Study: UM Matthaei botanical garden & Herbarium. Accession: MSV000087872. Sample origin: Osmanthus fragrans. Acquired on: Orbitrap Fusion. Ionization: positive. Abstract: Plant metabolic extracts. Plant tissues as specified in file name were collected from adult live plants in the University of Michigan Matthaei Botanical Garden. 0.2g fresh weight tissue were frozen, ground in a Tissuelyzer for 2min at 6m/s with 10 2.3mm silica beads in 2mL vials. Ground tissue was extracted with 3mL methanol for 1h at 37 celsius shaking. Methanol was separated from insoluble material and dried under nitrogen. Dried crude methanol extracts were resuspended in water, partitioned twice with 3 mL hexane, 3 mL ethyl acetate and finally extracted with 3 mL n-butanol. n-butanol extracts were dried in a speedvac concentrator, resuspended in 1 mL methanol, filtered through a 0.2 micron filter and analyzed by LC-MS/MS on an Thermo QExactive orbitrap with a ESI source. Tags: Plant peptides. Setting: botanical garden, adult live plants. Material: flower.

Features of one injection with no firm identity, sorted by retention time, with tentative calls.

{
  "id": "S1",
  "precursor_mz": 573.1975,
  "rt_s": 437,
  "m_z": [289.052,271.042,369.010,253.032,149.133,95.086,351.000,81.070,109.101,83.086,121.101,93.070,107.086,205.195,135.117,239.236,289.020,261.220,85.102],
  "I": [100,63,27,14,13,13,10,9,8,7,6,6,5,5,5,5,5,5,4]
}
Tentative composition C24H38NaO12S+. (p = 0.60).
Peaks: 369.010 = C9H14NaO12S+; 351.000 = C9H12NaO11S+; 289.020 = C10H9O10+; 239.236 = C16H31O+; 205.195 = C15H25+; 149.133 = C11H17+; 135.117 = C10H15+; 121.101 = C9H13+; 109.101 = C8H13+; 107.086 = C8H11+; 95.086 = C7H11+; 93.070 = C7H9+; 85.102 = C6H13+; 83.086 = C6H11+; 81.070 = C6H9+

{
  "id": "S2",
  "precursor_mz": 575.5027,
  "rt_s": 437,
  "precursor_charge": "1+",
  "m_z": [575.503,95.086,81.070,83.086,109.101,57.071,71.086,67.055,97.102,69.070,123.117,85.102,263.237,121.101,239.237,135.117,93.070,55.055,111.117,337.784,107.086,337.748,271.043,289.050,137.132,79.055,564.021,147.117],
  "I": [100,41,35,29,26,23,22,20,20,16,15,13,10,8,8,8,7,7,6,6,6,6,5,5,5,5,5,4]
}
C37H67O4+; most likely C37H68O5 as [M+H-H2O]+. No structure assigned. (p = 0.75).
Peaks: 575.503 = C37H67O4+ (precursor); 263.237 = C18H31O+; 239.237 = C16H31O+; 147.117 = C11H15+; 137.132 = C10H17+; 135.117 = C10H15+; 123.117 = C9H15+; 121.101 = C9H13+; 111.117 = C8H15+; 109.101 = C8H13+; 107.086 = C8H11+; 97.102 = C7H13+; 95.086 = C7H11+; 93.070 = C7H9+; 85.102 = C6H13+; 83.086 = C6H11+; 81.070 = C6H9+; 79.055 = C6H7+; 71.086 = C5H11+; 69.070 = C5H9+; 67.055 = C5H7+; 57.071 = C4H9+; 55.055 = C4H7+

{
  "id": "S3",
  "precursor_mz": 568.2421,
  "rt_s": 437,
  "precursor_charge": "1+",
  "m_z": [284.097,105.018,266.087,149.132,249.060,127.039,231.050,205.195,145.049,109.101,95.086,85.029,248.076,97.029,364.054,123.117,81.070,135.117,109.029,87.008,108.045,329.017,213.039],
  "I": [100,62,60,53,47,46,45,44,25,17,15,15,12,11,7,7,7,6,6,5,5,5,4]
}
Tentative composition C24H42NO12S+. (p = 0.71).
Peaks: 364.054 = C9H18NO12S+; 329.017 = C9H13O11S+; 284.097 = C9H18NO9+; 266.087 = C9H16NO8+; 249.060 = C9H13O8+; 248.076 = C9H14NO7+; 231.050 = C9H11O7+; 213.039 = C9H9O6+; 205.195 = C15H25+; 149.132 = C11H17+; 145.049 = C6H9O4+; 135.117 = C10H15+; 127.039 = C6H7O3+; 123.117 = C9H15+; 109.101 = C8H13+; 109.029 = C6H5O2+; 105.018 = C3H5O4+; 97.029 = C5H5O2+; 95.086 = C7H11+; 87.008 = C3H3O3+; 85.029 = C4H5O2+; 81.070 = C6H9+

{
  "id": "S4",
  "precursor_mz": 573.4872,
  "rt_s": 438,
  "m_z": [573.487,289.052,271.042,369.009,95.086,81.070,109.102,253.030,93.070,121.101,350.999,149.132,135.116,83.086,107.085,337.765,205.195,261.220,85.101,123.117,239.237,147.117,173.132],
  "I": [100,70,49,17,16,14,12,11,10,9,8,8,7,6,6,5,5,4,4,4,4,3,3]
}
Tentative composition C35H66NaO4+. This ion alone may not settle the call.

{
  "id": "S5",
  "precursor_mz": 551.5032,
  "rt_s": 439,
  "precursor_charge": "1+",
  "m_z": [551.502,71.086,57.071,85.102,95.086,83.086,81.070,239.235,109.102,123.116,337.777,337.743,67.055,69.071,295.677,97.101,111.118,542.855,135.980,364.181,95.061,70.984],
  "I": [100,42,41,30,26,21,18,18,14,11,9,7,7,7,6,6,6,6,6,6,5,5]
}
Tentative composition C35H67O4+.
Peaks: 551.502 = C35H67O4+ (precursor); 123.116 = C9H15+; 111.118 = C8H15+; 109.102 = C8H13+; 97.101 = C7H13+; 95.086 = C7H11+; 85.102 = C6H13+; 83.086 = C6H11+; 81.070 = C6H9+; 71.086 = C5H11+; 69.071 = C5H9+; 67.055 = C5H7+; 57.071 = C4H9+

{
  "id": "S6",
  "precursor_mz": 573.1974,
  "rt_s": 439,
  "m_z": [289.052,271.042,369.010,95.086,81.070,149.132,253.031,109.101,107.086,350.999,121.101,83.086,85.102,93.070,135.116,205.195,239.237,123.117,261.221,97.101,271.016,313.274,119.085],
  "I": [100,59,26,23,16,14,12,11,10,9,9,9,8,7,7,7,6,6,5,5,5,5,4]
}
Tentative composition C24H38NaO12S+. (p = 0.60).
Peaks: 369.010 = C9H14NaO12S+; 350.999 = C9H12NaO11S+; 261.221 = C18H29O+; 239.237 = C16H31O+; 205.195 = C15H25+; 149.132 = C11H17+; 135.116 = C10H15+; 123.117 = C9H15+; 121.101 = C9H13+; 119.085 = C9H11+; 109.101 = C8H13+; 107.086 = C8H11+; 97.101 = C7H13+; 95.086 = C7H11+; 93.070 = C7H9+; 85.102 = C6H13+; 83.086 = C6H11+; 81.070 = C6H9+

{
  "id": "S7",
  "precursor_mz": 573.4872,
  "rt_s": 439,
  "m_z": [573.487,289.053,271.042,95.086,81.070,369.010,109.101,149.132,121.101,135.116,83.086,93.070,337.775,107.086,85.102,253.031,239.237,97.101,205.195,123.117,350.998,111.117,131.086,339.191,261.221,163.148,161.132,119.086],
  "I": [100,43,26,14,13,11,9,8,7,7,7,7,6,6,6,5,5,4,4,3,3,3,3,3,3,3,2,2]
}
Composition C35H66NaO4+; not identified further. This ion alone may not settle the call. (p = 0.92).
Peaks: 573.487 = C35H66NaO4+ (precursor); 261.221 = C18H29O+; 239.237 = C16H31O+; 205.195 = C15H25+; 163.148 = C12H19+; 161.132 = C12H17+; 149.132 = C11H17+; 135.116 = C10H15+; 131.086 = C10H11+; 123.117 = C9H15+; 121.101 = C9H13+; 119.086 = C9H11+; 111.117 = C8H15+; 109.101 = C8H13+; 107.086 = C8H11+; 97.101 = C7H13+; 95.086 = C7H11+; 93.070 = C7H9+; 85.102 = C6H13+; 83.086 = C6H11+; 81.070 = C6H9+

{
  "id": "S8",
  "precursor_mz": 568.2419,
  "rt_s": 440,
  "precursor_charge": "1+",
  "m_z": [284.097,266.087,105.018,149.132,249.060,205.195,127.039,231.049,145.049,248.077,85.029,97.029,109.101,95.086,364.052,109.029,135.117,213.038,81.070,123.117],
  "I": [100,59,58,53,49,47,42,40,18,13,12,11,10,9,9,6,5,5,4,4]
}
Tentative composition C24H42NO12S+. (p = 0.71).
Peaks: 284.097 = C9H18NO9+; 266.087 = C9H16NO8+; 249.060 = C9H13O8+; 248.077 = C9H14NO7+; 231.049 = C9H11O7+; 213.038 = C9H9O6+; 205.195 = C15H25+; 149.132 = C11H17+; 145.049 = C6H9O4+; 135.117 = C10H15+; 127.039 = C6H7O3+; 123.117 = C9H15+; 109.101 = C8H13+; 109.029 = C6H5O2+; 105.018 = C3H5O4+; 97.029 = C5H5O2+; 95.086 = C7H11+; 85.029 = C4H5O2+; 81.070 = C6H9+

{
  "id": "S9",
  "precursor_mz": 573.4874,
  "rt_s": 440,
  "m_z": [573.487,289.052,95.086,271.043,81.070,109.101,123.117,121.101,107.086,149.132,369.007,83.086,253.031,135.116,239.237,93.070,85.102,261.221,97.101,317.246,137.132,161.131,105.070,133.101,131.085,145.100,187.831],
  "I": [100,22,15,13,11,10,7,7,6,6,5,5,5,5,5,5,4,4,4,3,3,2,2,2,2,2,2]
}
Tentative composition C37H65O4+. (p = 0.51).
Peaks: 573.487 = C37H65O4+ (precursor); 261.221 = C18H29O+; 239.237 = C16H31O+; 149.132 = C11H17+; 137.132 = C10H17+; 135.116 = C10H15+; 133.101 = C10H13+; 131.085 = C10H11+; 123.117 = C9H15+; 121.101 = C9H13+; 109.101 = C8H13+; 107.086 = C8H11+; 105.070 = C8H9+; 97.101 = C7H13+; 95.086 = C7H11+; 93.070 = C7H9+; 85.102 = C6H13+; 83.086 = C6H11+; 81.070 = C6H9+

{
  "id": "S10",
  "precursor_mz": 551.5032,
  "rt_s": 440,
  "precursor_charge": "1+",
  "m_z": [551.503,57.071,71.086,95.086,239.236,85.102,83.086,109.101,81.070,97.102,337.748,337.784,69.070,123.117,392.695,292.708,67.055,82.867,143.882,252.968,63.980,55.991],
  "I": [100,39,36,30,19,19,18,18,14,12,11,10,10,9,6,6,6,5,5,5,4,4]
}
Tentative composition C35H67O4+.
Peaks: 551.503 = C35H67O4+ (precursor); 239.236 = C16H31O+; 123.117 = C9H15+; 109.101 = C8H13+; 97.102 = C7H13+; 95.086 = C7H11+; 85.102 = C6H13+; 83.086 = C6H11+; 81.070 = C6H9+; 71.086 = C5H11+; 69.070 = C5H9+; 67.055 = C5H7+; 57.071 = C4H9+

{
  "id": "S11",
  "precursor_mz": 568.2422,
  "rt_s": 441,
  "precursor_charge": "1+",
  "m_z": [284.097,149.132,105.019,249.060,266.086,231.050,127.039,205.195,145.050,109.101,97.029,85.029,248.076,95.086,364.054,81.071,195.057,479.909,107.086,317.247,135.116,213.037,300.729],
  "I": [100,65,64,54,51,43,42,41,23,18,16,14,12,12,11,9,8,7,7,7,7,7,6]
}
Tentative composition C24H42NO12S+. (p = 0.71).
Peaks: 364.054 = C9H18NO12S+; 317.247 = C21H33O2+; 284.097 = C9H18NO9+; 266.086 = C9H16NO8+; 249.060 = C9H13O8+; 248.076 = C9H14NO7+; 231.050 = C9H11O7+; 213.037 = C13H9OS+; 205.195 = C15H25+; 149.132 = C11H17+; 145.050 = C6H9O4+; 135.116 = C10H15+; 127.039 = C6H7O3+; 109.101 = C8H13+; 107.086 = C8H11+; 105.019 = C3H5O4+; 97.029 = C5H5O2+; 95.086 = C7H11+; 85.029 = C4H5O2+; 81.071 = C6H9+

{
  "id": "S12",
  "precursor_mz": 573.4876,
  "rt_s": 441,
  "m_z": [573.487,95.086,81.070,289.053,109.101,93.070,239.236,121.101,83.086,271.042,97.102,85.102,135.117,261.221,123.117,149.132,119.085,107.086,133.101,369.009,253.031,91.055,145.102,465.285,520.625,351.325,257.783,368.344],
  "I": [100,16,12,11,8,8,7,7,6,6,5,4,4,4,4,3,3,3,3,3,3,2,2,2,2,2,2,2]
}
Tentative composition C37H65O4+. (p = 0.51).
Peaks: 573.487 = C37H65O4+ (precursor); 368.344 = C27H44+•; 351.325 = C23H43O2+; 261.221 = C18H29O+; 149.132 = C11H17+; 145.102 = C11H13+; 135.117 = C10H15+; 133.101 = C10H13+; 123.117 = C9H15+; 121.101 = C9H13+; 119.085 = C9H11+; 109.101 = C8H13+; 107.086 = C8H11+; 97.102 = C7H13+; 95.086 = C7H11+; 93.070 = C7H9+; 91.055 = C7H7+; 85.102 = C6H13+; 83.086 = C6H11+; 81.070 = C6H9+

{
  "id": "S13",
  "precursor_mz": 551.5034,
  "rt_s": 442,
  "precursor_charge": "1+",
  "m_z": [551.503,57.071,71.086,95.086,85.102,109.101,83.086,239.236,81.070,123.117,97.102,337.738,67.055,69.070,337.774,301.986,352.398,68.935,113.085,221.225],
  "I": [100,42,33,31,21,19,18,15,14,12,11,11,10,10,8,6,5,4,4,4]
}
Tentative composition C35H67O4+.
Peaks: 551.503 = C35H67O4+ (precursor); 239.236 = C16H31O+; 123.117 = C9H15+; 109.101 = C8H13+; 97.102 = C7H13+; 95.086 = C7H11+; 85.102 = C6H13+; 83.086 = C6H11+; 81.070 = C6H9+; 71.086 = C5H11+; 69.070 = C5H9+; 67.055 = C5H7+; 57.071 = C4H9+

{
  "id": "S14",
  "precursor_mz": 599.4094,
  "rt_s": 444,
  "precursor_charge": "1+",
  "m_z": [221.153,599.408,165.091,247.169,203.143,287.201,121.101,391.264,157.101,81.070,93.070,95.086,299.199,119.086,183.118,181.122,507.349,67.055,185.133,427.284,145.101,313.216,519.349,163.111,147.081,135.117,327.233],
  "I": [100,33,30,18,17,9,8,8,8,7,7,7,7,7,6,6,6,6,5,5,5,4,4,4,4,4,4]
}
Tentative composition C40H55O4+. (p = 0.81).
Peaks: 599.408 = C40H55O4+ (precursor); 427.284 = C27H39O4+; 391.264 = C27H35O2+; 313.216 = C21H29O2+; 287.201 = C19H27O2+; 247.169 = C16H23O2+; 221.153 = C14H21O2+; 203.143 = C14H19O+; 185.133 = C14H17+; 183.118 = C14H15+; 181.122 = C11H17O2+; 165.091 = C10H13O2+; 163.111 = C11H15O+; 157.101 = C12H13+; 147.081 = C10H11O+; 145.101 = C11H13+; 135.117 = C10H15+; 121.101 = C9H13+; 119.086 = C9H11+; 95.086 = C7H11+; 93.070 = C7H9+; 81.070 = C6H9+; 67.055 = C5H7+

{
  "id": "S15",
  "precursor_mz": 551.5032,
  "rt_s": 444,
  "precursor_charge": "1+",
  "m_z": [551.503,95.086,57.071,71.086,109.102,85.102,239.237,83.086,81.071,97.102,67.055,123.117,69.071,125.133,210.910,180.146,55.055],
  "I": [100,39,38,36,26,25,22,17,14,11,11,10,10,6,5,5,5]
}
Tentative composition C35H67O4+.
Peaks: 551.503 = C35H67O4+ (precursor); 239.237 = C16H31O+; 125.133 = C9H17+; 123.117 = C9H15+; 109.102 = C8H13+; 97.102 = C7H13+; 95.086 = C7H11+; 85.102 = C6H13+; 83.086 = C6H11+; 81.071 = C6H9+; 71.086 = C5H11+; 69.071 = C5H9+; 67.055 = C5H7+; 57.071 = C4H9+; 55.055 = C4H7+

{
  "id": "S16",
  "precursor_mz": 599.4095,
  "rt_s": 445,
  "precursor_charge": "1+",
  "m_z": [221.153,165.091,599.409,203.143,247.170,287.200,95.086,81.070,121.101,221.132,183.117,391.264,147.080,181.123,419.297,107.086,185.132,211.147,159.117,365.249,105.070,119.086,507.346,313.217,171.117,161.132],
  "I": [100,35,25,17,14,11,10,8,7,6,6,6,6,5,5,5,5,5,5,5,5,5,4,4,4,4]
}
Tentative composition C40H55O4+. (p = 0.81).
Peaks: 599.409 = C40H55O4+ (precursor); 507.346 = C33H47O4+ (loss of C7H8); 313.217 = C21H29O2+; 287.200 = C19H27O2+; 247.170 = C16H23O2+; 221.153 = C14H21O2+; 221.132 = C17H17+; 211.147 = C16H19+; 203.143 = C14H19O+; 185.132 = C14H17+; 183.117 = C14H15+; 181.123 = C11H17O2+; 171.117 = C13H15+; 165.091 = C10H13O2+; 161.132 = C12H17+; 159.117 = C12H15+; 147.080 = C10H11O+; 121.101 = C9H13+; 119.086 = C9H11+; 107.086 = C8H11+; 105.070 = C8H9+; 95.086 = C7H11+; 81.070 = C6H9+

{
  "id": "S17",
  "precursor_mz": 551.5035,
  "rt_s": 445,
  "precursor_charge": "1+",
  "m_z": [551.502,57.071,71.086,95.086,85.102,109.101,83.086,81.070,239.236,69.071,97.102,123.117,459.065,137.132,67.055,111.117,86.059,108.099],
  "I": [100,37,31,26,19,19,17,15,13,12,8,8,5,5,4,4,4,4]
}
Tentative composition C35H67O4+.
Peaks: 551.502 = C35H67O4+ (precursor); 239.236 = C16H31O+; 137.132 = C10H17+; 123.117 = C9H15+; 111.117 = C8H15+; 109.101 = C8H13+; 97.102 = C7H13+; 95.086 = C7H11+; 85.102 = C6H13+; 83.086 = C6H11+; 81.070 = C6H9+; 71.086 = C5H11+; 69.071 = C5H9+; 67.055 = C5H7+; 57.071 = C4H9+

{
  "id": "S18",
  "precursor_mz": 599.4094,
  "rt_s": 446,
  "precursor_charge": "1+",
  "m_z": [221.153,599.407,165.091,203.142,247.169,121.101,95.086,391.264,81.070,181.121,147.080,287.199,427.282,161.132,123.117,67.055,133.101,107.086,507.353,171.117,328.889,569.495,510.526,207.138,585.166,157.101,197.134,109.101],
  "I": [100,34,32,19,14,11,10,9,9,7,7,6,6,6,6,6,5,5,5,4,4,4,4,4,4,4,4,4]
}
Tentative composition C40H55O4+. (p = 0.81).
Peaks: 599.407 = C40H55O4+ (precursor); 391.264 = C27H35O2+; 247.169 = C16H23O2+; 221.153 = C14H21O2+; 207.138 = C13H19O2+; 203.142 = C14H19O+; 181.121 = C11H17O2+; 171.117 = C13H15+; 165.091 = C10H13O2+; 161.132 = C12H17+; 157.101 = C12H13+; 147.080 = C10H11O+; 133.101 = C10H13+; 123.117 = C9H15+; 121.101 = C9H13+; 109.101 = C8H13+; 107.086 = C8H11+; 95.086 = C7H11+; 81.070 = C6H9+; 67.055 = C5H7+

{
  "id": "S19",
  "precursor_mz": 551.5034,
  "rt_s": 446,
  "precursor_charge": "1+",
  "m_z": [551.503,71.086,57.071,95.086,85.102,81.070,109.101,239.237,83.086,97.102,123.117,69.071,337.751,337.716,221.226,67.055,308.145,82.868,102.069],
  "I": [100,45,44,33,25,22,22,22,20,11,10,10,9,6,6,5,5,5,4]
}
Tentative composition C35H67O4+.
Peaks: 551.503 = C35H67O4+ (precursor); 239.237 = C16H31O+; 221.226 = C16H29+; 123.117 = C9H15+; 109.101 = C8H13+; 97.102 = C7H13+; 95.086 = C7H11+; 85.102 = C6H13+; 83.086 = C6H11+; 81.070 = C6H9+; 71.086 = C5H11+; 69.071 = C5H9+; 67.055 = C5H7+; 57.071 = C4H9+
